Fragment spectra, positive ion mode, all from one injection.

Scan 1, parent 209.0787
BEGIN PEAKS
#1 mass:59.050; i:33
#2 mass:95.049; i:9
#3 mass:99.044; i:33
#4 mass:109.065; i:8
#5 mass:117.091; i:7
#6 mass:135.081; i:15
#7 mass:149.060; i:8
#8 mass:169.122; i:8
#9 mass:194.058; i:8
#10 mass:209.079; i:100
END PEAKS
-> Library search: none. No confident formula. Small ions: 117.091 C6H13O2+, 109.065 C7H9O+, 99.044 C5H7O2+, 95.049 C6H7O+, 59.050 C3H7O+. RT = 134 s

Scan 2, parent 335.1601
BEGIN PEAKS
#1 mass:55.055; i:5; ann:C4H7+
#2 mass:70.065; i:3; ann:C4H8N+
#3 mass:84.081; i:2; ann:C5H10N+
#4 mass:101.060; i:4; ann:C5H9O2+
#5 mass:116.071; i:2; ann:C5H10NO2+
#6 mass:135.056; i:4; ann:C7H7N2O+
#7 mass:194.118; i:2; ann:C11H16NO2+
#8 mass:235.108; i:30; ann:C12H15N2O3+
#9 mass:236.111; i:4
#10 mass:335.160; i:100; ann:C17H23N2O5+ (precursor)
END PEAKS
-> Likely formula C17H22N2O5 ([M+H]+, ion C17H23N2O5+). This scan alone may not settle the call. Estimated probability 0.73. RT = 141 s

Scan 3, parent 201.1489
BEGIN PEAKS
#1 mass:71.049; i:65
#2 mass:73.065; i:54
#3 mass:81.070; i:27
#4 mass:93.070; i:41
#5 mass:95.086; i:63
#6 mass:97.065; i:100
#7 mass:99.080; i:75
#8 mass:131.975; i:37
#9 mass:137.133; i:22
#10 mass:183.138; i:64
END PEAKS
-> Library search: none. No confident formula. Neutral losses: H2O to 183.138, CH2O2 + H2O to 137.133. Small ions: 137.133 C10H17+, 99.080 C6H11O+, 97.065 C6H9O+, 95.086 C7H11+, 81.070 C6H9+, 73.065 C4H9O+, 71.049 C4H7O+. RT = 136 s

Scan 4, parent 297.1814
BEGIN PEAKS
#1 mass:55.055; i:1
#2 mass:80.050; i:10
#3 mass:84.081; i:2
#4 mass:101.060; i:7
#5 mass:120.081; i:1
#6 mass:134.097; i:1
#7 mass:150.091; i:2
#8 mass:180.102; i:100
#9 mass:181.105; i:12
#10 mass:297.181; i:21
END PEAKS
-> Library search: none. Formula candidates: C15H25N2O4+ (86% of fragment height). Small ions: 101.060 C5H9O2+, 80.050 C5H6N+. RT = 139 s

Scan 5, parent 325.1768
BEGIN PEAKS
#1 mass:84.081; i:6; ann:C5H10N+
#2 mass:101.060; i:4; ann:C5H9O2+
#3 mass:111.081; i:6; ann:C7H11O+
#4 mass:112.076; i:7; ann:C6H10NO+
#5 mass:130.086; i:7; ann:C6H12NO2+
#6 mass:140.071; i:4; ann:C7H10NO2+
#7 mass:207.113; i:9; ann:C11H15N2O2+
#8 mass:225.123; i:11; ann:C11H17N2O3+
#9 mass:307.166; i:6; ann:C16H23N2O4+
#10 mass:325.176; i:100; ann:C16H25N2O5+ (precursor)
END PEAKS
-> Ion formula probably C16H25N2O5+. Estimated probability 0.56. RT = 141 s

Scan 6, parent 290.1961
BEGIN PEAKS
#1 mass:70.065; i:75; ann:C4H8N+
#2 mass:99.044; i:16; ann:C5H7O2+
#3 mass:112.087; i:31
#4 mass:130.050; i:57; ann:C5H8NO3+
#5 mass:176.055; i:25; ann:C6H10NO5+
#6 mass:180.102; i:100
#7 mass:209.154; i:18; ann:C13H21O2+
#8 mass:216.102; i:19
#9 mass:217.105; i:23
#10 mass:273.094; i:17
END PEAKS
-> Ion formula probably C14H28NO5+. This scan alone may not settle the call. Estimated probability 0.69. RT = 139 s

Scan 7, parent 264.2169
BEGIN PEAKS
#1 mass:70.065; i:20
#2 mass:73.065; i:28; ann:C4H9O+
#3 mass:84.081; i:20
#4 mass:86.096; i:23
#5 mass:116.071; i:67
#6 mass:117.074; i:19
#7 mass:120.081; i:54
#8 mass:121.084; i:30
#9 mass:183.138; i:100; ann:C11H19O2+
#10 mass:201.149; i:96; ann:C11H21O3+
END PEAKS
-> Ion formula probably C13H30NO4+. Estimated probability 0.81. RT = 137 s

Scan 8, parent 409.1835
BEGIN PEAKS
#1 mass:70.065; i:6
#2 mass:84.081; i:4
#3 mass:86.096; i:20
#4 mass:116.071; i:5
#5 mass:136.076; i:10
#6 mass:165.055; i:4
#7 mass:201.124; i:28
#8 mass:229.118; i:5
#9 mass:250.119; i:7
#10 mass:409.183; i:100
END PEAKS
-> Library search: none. No confident formula. Small ions: 136.076 C8H10NO+, 116.071 C5H10NO2+, 86.096 C5H12N+, 84.081 C5H10N+, 70.065 C4H8N+. Commonly read as 136.076 (tyrosine immonium), 86.096 (leucine or isoleucine immonium), 70.065 (proline immonium), though other structures fit. RT = 138 s

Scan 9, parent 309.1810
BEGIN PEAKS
#1 mass:55.055; i:7; ann:C4H7+
#2 mass:83.049; i:3; ann:C5H7O+
#3 mass:101.060; i:9; ann:C5H9O2+
#4 mass:147.092; i:2; ann:C9H11N2+
#5 mass:193.098; i:5; ann:C10H13N2O2+
#6 mass:209.129; i:26; ann:C11H17N2O2+
#7 mass:210.132; i:3
#8 mass:211.108; i:4; ann:C10H15N2O3+
#9 mass:293.150; i:2; ann:C15H21N2O4+
#10 mass:309.181; i:100; ann:C16H25N2O4+ (precursor)
END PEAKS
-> Likely formula C16H24N2O4 ([M+H]+, ion C16H25N2O4+). This scan alone may not settle the call. Estimated probability 0.78. RT = 138 s

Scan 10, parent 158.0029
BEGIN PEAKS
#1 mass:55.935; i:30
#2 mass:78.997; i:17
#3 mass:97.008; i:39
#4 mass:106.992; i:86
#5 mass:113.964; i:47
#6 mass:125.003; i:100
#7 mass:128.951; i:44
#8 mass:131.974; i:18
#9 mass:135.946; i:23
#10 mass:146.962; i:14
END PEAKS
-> Likely iron adduct ion: FeC5H10O2+. This scan alone may not settle the call. Estimated probability 0.95. RT = 135 s

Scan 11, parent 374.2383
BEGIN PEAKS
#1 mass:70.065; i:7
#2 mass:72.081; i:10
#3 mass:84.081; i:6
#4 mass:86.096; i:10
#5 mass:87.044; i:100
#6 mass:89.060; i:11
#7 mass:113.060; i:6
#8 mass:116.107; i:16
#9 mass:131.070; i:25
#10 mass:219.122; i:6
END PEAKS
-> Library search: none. No confident formula. Small ions: 131.070 C6H11O3+, 116.107 C6H14NO+, 113.060 C6H9O2+, 89.060 C4H9O2+, 87.044 C4H7O2+, 86.096 C5H12N+, 84.081 C5H10N+, 72.081 C4H10N+, 70.065 C4H8N+. RT = 140 s

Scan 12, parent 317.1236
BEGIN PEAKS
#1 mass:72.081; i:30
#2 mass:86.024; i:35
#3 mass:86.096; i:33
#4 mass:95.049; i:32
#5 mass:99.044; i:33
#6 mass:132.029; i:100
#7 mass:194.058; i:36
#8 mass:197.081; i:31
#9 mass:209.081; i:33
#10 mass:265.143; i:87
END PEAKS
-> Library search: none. No confident formula. Small ions: 99.044 C5H7O2+, 95.049 C6H7O+, 86.096 C5H12N+, 86.024 C3H4NO2+, 72.081 C4H10N+. Commonly read as 86.096 (leucine or isoleucine immonium), though other structures fit. RT = 136 s

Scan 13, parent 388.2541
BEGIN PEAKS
#1 mass:87.044; i:4
#2 mass:89.060; i:100; ann:C4H9O2+ (piece *CCOCCO)
#3 mass:90.063; i:5
#4 mass:133.086; i:57; ann:C6H13O3+ (piece *CCOCCOCCO)
#5 mass:134.090; i:4
#6 mass:177.112; i:13; ann:C8H17O4+ (piece *CCOCCOCCOCCO)
#7 mass:221.138; i:2
#8 mass:283.175; i:2
#9 mass:371.228; i:13; ann:C16H35O9+
#10 mass:372.231; i:3
END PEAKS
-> Likely Octaethylene glycol, OCCOCCOCCOCCOCCOCCOCCOCCO (C16H34O9, [M+NH4]+). Class: Organooxygen compounds. Estimated probability 0.90. RT = 144 s.
Structure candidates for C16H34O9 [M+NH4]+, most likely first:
Octaethylene glycol, OCCOCCOCCOCCOCCOCCOCCOCCO, p=0.90
none of these, p=0.10

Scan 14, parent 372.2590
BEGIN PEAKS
#1 mass:72.081; i:40
#2 mass:84.081; i:28
#3 mass:86.097; i:44
#4 mass:89.060; i:100; ann:C4H9O2+
#5 mass:116.071; i:20
#6 mass:129.102; i:30
#7 mass:133.086; i:76; ann:C6H13O3+
#8 mass:177.112; i:20; ann:C8H17O4+
#9 mass:225.160; i:20
#10 mass:327.201; i:73; ann:C14H31O8+
END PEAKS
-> Composition C16H38NO8+; not identified further. Class: Organooxygen compounds. This scan alone may not settle the call. Estimated probability 0.94. RT = 135 s

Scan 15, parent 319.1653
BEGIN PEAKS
#1 mass:70.065; i:8; ann:C4H8N+
#2 mass:84.044; i:6; ann:C4H6NO+
#3 mass:84.081; i:7; ann:C5H10N+
#4 mass:101.060; i:6; ann:C5H9O2+
#5 mass:113.071; i:10; ann:C5H9N2O+
#6 mass:116.071; i:14; ann:C5H10NO2+
#7 mass:158.045; i:14; ann:C6H8NO4+
#8 mass:204.050; i:6
#9 mass:219.113; i:21; ann:C12H15N2O2+
#10 mass:319.165; i:100; ann:C17H23N2O4+ (precursor)
END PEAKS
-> Likely formula C17H22N2O4 ([M+H]+, ion C17H23N2O4+). This scan alone may not settle the call. Estimated probability 0.75. RT = 141 s

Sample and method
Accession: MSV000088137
